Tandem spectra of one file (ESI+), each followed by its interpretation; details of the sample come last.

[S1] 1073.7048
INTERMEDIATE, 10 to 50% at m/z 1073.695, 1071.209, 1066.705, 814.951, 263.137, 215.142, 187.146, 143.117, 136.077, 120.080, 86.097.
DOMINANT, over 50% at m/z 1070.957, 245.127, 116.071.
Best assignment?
Low-mass fragments fit 136.077 C8H10NO+, 116.071 C5H10NO2+, 86.097 C5H12N+. Possible markers: 136.077 (tyrosine immonium), 86.097 (leucine or isoleucine immonium). No confident formula. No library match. It comes off at 374 s.

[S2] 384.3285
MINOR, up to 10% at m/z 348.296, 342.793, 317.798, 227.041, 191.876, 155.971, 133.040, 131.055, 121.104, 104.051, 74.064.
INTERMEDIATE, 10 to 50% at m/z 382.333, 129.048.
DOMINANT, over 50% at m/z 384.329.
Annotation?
Low-mass fragments fit 104.051 C7H6N+. No confident formula. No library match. It comes off at 700 s.

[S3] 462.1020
MINOR, up to 10% at m/z 373.014, 348.068, 269.106 [C12H18N2O3P+ (C3H3N3O7 lost)], 248.099, 215.097, 153.057.
INTERMEDIATE, 10 to 50% at m/z 250.091, 136.032, 135.031, 126.063, 112.051 [C4H6N3O+], 97.028 [C5H5O2+].
DOMINANT, over 50% at m/z 152.056, 136.063.
Which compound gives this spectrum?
Ion formula probably C15H21N5O10P+. (p = 0.56). It comes off at 213 s.
Structure candidates for C15H20N5O10P [M+H]+, most likely first: Nc1nc2c(ncn2C2OC(COP(=O)(O)OCC3OCCC3O)C(=O)C2O)c(=O)[nH]1 (in silico) 5%; CC1(CCC(=O)O)OC2C(COP(=O)(O)O)OC(n3cnc4c(=O)[nH]c(N)nc43)C2O1 3%; Nc1nc2c(ncn2C2OC(COP(=O)(O)OCC3OCCC3=O)C(O)C2O)c(=O)[nH]1 (in silico) 3%; none of these 89%

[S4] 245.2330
MINOR, up to 10% at m/z 179.029, 136.024, 134.971, 100.103, 98.102.
INTERMEDIATE, 10 to 50% at m/z 171.149 [C9H19N2O+ (C3H10N2 lost)], 136.059, 129.138 [C7H17N2+ (C5H12N2O lost)], 113.117, 112.090, 100.077 [C5H10NO+ (C7H19N3 lost)], 93.044 [C5H5N2+ (C7H24N2O lost)], 84.082.
DOMINANT, over 50% at m/z 112.112 [C7H14N+ (C5H15N3O lost)].
Annotation?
[M+H]+ of C12H28N4O; best candidate, uncertain: N1-acetylspermine, CC(=O)NCCCNCCCCNCCCN. (p = 0.56). It comes off at 207 s.
Structure candidates for C12H28N4O [M+H]+, most likely first: N1-acetylspermine, CC(=O)NCCCNCCCCNCCCN 56%; CC(=O)NCCCCNCCCNCCCN 8%; none of these 36%

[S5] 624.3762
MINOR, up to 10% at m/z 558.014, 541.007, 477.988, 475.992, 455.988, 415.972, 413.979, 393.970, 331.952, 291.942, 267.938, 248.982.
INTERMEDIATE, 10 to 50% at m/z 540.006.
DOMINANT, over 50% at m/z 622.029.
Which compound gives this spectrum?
Ion formula probably C33H54NO10+. The call may need more than this one scan. Some main peaks are unassigned, so the spectrum may be mixed. It comes off at 595 s.

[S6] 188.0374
MINOR, up to 10% at m/z 157.016, 113.027.
INTERMEDIATE, 10 to 50% at m/z 188.038 [precursor], 171.030, 152.016 [C7H6NOS+ (2 H2O lost)], 128.963 [C4HO3S+ (C3H9N lost)], 120.961, 118.967, 118.938, 112.022 [C5H6NS+ (C2H4O3 lost)], 111.012 [C2H7O3S+ (C5H3N lost)], 86.015, 84.958.
DOMINANT, over 50% at m/z 170.027 [C7H8NO2S+ (H2O lost)].
Identity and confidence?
C7H10NO3S+; most likely C7H9NO3S as [M+H]+. No structure assigned. (p = 0.90). It comes off at 124 s.

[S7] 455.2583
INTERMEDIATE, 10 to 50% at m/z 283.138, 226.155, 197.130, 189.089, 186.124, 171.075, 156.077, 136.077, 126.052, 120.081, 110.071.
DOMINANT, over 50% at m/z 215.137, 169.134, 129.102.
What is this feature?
No confident formula. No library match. It comes off at 270 s.

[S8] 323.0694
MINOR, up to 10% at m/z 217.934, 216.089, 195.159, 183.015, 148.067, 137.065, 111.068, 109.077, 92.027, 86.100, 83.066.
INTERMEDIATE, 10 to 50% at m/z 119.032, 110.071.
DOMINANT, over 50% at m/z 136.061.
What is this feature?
Low-mass fragments fit 109.077 C6H9N2+. No confident formula. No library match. It comes off at 179 s.

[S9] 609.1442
MINOR, up to 10% at m/z 271.083, 229.155, 211.143, 183.149, 157.099, 145.049, 129.103, 120.078, 103.039 [C4H7O3+], 99.045, 87.058.
INTERMEDIATE, 10 to 50% at m/z 304.053, 127.039 [C6H7O3+].
DOMINANT, over 50% at m/z 303.049 [C15H11O7+].
Annotation?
Tentatively CC(O)(CC(=O)O)CC(=O)OCC1OC(Oc2c(-c3ccc(O)c(O)c3)oc3cc(O)cc(O)c3c2=O)C(O)C(O)C1O or a related isomer (C27H28O16, [M+H]+). (p = 0.52). It comes off at 312 s.
Structure candidates for C27H28O16 [M+H]+, most likely first: CC(O)(CC(=O)O)CC(=O)OCC1OC(Oc2c(-c3ccc(O)c(O)c3)oc3cc(O)cc(O)c3c2=O)C(O)C(O)C1O 35%; none of these 65%

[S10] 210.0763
MINOR, up to 10% at m/z 166.983, 149.012, 147.053, 121.083, 108.062, 107.049 [C7H7O+ (C3H5NO3 lost)], 105.057, 93.070 [C7H9+ (C3H3NO4 lost)].
INTERMEDIATE, 10 to 50% at m/z 128.049 [C9H6N+ (CH6O4 lost)], 122.084, 103.055 [C8H7+ (C2H5NO4 lost)], 91.058, 77.049.
DOMINANT, over 50% at m/z 120.081.
Best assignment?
C10H12NO4+; most likely C10H11NO4 as [M+H]+. No structure assigned. Likely class: Carboxylic acids and derivatives. (p = 0.82). It comes off at 269 s.
Structure candidates for C10H11NO4 [M+H]+, most likely first: 2-(carboxyamino)-3-phenylpropanoic acid, O=C(O)NC(Cc1ccccc1)C(=O)O 14%; none of these 86%

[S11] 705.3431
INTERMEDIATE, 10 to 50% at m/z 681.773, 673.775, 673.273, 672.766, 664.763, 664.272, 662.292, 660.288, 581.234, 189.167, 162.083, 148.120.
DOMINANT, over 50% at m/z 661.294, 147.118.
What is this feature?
Precursor loses C2H7N to 660.288. No confident formula. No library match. It comes off at 663 s.

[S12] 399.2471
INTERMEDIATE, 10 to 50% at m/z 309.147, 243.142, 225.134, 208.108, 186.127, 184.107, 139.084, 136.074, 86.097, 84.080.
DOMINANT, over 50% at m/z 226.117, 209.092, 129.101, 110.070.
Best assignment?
Low-mass fragments fit 86.097 C5H12N+, 84.080 C5H10N+. Possible markers: 86.097 (leucine or isoleucine immonium), 84.080 (lysine or pipecolate immonium). No confident formula. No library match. It comes off at 262 s.

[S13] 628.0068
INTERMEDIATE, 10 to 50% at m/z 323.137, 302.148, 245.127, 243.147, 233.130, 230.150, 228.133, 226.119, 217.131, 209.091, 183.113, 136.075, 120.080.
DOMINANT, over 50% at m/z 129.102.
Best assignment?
No confident formula. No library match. It comes off at 281 s.

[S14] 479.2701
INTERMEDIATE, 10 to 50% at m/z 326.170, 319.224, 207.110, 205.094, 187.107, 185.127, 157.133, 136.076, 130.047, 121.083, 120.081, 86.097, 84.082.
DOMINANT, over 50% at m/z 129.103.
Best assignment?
Low-mass fragments fit 86.097 C5H12N+. Possible markers: 86.097 (leucine or isoleucine immonium). No confident formula. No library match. It comes off at 321 s.

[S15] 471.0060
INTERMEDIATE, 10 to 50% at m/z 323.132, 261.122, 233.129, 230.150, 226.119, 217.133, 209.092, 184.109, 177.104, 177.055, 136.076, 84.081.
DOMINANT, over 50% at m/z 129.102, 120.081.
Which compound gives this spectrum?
Low-mass fragments fit 84.081 C5H10N+. Possible markers: 84.081 (lysine or pipecolate immonium). Tentative formulas, best first: C15H21BrKN4O4S+ (score 0.18, explains 96%). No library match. It comes off at 280 s.

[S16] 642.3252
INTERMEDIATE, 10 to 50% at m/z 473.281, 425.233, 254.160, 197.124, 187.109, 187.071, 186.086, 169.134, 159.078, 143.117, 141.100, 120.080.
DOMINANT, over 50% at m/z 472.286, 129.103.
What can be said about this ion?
No confident formula. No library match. It comes off at 315 s.

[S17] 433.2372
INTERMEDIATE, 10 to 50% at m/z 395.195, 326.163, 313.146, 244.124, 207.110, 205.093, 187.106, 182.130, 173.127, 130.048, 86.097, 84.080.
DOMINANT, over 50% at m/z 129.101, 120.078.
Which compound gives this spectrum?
Low-mass fragments fit 86.097 C5H12N+, 84.080 C5H10N+. Possible markers: 86.097 (leucine or isoleucine immonium), 84.080 (lysine or pipecolate immonium). No confident formula. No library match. It comes off at 303 s.

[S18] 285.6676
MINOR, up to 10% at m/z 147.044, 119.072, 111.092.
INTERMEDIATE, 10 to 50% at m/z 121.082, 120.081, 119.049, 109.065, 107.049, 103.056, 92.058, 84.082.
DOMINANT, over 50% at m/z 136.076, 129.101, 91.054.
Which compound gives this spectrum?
Low-mass fragments fit 84.082 C5H10N+. Possible markers: 84.082 (lysine or pipecolate immonium). No confident formula. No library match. It comes off at 283 s.

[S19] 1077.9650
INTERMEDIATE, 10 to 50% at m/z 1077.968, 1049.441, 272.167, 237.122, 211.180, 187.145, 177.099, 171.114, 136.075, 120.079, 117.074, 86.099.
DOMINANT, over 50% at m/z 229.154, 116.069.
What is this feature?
Low-mass fragments fit 116.069 C5H10NO2+. No confident formula. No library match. It comes off at 393 s.

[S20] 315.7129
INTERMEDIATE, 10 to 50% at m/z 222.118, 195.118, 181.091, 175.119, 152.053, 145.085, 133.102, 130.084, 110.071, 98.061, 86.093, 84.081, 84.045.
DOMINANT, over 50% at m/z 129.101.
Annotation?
Low-mass fragments fit 84.081 C5H10N+, 84.045 C4H6NO+. Possible markers: 84.081 (lysine or pipecolate immonium), 84.045 (glutamate or glutamine fragment). No confident formula. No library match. It comes off at 217 s.

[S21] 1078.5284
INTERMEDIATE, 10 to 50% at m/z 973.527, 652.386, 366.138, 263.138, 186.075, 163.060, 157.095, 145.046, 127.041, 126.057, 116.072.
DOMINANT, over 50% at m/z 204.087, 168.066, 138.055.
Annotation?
Low-mass fragments fit 116.072 C5H10NO2+. No confident formula. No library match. It comes off at 365 s.

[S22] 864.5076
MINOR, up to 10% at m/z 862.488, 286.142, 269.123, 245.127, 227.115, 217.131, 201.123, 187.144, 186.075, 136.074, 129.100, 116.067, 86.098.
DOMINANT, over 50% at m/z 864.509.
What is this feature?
No confident formula. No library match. It comes off at 363 s.

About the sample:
Sample origin: Solanum tuberosum
MS platform: maXis Impact
Method: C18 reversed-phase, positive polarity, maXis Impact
Flesh color: White
Strain: Atlantic
Treatment: Microwaved
Material: potato tuber
Dataset: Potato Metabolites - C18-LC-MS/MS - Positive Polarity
